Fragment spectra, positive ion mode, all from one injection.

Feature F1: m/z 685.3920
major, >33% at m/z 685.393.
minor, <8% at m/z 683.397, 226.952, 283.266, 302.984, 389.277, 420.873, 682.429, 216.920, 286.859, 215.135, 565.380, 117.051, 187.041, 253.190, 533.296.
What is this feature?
Composition C34H62KO11+; not identified further. Another ion of the same compound would help confirm this. RT = 873 s

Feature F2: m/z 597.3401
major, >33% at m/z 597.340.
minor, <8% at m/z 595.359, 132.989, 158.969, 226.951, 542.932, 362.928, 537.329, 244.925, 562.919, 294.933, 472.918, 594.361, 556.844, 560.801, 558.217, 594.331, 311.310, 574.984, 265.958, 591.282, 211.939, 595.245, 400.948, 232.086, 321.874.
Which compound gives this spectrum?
Composition C30H54KO9+; not identified further. Another ion of the same compound would help confirm this. RT = 874 s

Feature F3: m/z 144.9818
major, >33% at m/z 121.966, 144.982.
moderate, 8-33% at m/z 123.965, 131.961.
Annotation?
Likely inorganic or metal-containing ion. RT = 876 s

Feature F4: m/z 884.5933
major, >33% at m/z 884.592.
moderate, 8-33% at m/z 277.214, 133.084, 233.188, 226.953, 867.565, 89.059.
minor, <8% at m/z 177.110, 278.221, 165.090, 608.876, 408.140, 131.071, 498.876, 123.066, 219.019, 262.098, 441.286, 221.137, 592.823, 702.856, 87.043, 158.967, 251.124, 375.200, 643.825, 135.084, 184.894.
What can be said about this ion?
Neutral losses: NH3 to 867.565. Fragments with one fitting formula: 89.059 C4H9O2+, 87.043 C4H7O2+. Possible markers: 89.059 (polyethylene glycol unit). RT = 877 s

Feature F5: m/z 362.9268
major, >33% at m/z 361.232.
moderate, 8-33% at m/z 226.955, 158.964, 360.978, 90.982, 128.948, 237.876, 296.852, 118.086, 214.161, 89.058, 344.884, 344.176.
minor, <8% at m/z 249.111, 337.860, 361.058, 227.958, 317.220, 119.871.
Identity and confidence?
Likely inorganic or metal-containing ion. A better scan would help confirm this. RT = 878 s

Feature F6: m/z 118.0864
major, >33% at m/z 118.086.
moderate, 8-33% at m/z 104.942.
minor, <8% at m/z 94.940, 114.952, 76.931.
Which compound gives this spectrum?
Ion formula probably C5H12NO2+. RT = 879 s

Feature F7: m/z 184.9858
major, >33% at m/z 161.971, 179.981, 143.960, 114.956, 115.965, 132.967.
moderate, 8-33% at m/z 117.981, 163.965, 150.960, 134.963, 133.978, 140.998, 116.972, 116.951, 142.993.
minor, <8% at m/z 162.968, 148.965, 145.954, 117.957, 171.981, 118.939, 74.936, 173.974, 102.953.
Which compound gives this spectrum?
Likely inorganic or metal-containing ion. RT = 881 s

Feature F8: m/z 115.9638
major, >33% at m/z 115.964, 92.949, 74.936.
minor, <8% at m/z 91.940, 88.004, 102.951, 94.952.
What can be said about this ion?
Likely inorganic or metal-containing ion. A better scan would help confirm this. RT = 881 s

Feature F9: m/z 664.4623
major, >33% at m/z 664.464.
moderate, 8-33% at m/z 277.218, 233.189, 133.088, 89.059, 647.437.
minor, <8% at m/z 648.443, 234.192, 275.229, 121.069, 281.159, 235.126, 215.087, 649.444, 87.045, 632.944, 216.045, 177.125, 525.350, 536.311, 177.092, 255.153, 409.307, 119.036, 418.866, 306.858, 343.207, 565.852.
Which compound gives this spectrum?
Ion formula probably C34H66NO11+. RT = 882 s.
Annotated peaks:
- 87.045 C4H7O2+
- 89.059 C4H9O2+
- 277.218 C18H29O2+
- 281.159 C12H25O7+
- 647.437 C34H63O11+ (NH3 lost)
- 664.464 C34H66NO11+ precursor

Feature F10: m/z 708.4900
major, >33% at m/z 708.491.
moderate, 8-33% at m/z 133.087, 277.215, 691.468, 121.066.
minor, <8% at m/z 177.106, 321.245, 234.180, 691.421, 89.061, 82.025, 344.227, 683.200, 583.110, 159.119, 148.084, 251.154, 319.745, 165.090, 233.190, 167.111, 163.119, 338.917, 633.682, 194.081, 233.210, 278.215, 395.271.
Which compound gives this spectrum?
Composition C36H70NO12+; not identified further. A better scan would help confirm this. RT = 882 s

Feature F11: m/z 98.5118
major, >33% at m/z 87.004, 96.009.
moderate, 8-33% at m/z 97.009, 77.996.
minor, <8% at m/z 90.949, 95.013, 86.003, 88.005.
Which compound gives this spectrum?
No confident match or formula. RT = 885 s

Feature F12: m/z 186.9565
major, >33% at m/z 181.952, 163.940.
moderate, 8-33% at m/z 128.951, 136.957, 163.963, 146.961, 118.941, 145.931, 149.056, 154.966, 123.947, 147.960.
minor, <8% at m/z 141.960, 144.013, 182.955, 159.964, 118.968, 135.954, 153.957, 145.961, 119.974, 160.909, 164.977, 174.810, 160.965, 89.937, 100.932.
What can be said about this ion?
Likely inorganic or metal-containing ion. RT = 890 s

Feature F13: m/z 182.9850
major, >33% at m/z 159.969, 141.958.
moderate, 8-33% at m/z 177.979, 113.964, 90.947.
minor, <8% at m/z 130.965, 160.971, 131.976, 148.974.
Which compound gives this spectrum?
Likely inorganic or metal-containing ion. RT = 892 s

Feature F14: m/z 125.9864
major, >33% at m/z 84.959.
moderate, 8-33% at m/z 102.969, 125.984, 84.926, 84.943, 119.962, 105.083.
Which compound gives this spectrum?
Likely calcium adduct ion: CaC3H4NO2+. A better scan would help confirm this. RT = 893 s

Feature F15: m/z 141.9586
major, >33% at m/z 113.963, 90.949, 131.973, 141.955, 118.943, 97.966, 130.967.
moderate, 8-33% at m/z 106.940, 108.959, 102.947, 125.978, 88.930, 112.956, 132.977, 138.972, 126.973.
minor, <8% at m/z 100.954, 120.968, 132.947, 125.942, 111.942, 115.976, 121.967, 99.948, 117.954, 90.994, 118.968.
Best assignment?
Likely inorganic or metal-containing ion. RT = 893 s

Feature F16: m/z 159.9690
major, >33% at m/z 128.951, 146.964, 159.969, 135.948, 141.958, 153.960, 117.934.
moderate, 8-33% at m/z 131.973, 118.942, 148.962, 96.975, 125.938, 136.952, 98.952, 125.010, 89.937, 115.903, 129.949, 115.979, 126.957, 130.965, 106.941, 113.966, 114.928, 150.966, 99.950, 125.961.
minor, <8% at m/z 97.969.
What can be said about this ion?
Likely inorganic or metal-containing ion. RT = 895 s

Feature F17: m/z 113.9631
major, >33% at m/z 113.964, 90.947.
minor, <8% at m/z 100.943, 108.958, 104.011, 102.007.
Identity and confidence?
Likely inorganic or metal-containing ion. RT = 896 s

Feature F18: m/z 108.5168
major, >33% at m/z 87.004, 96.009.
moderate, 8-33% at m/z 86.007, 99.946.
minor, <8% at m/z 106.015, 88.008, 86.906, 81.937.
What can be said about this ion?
Likely inorganic or metal-containing ion. A better scan would help confirm this. RT = 898 s

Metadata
Organism or sample type: Citrus sinensis
Acquired on: maXis 4G
Material: leaf
Extract: ethanol (100%)
Data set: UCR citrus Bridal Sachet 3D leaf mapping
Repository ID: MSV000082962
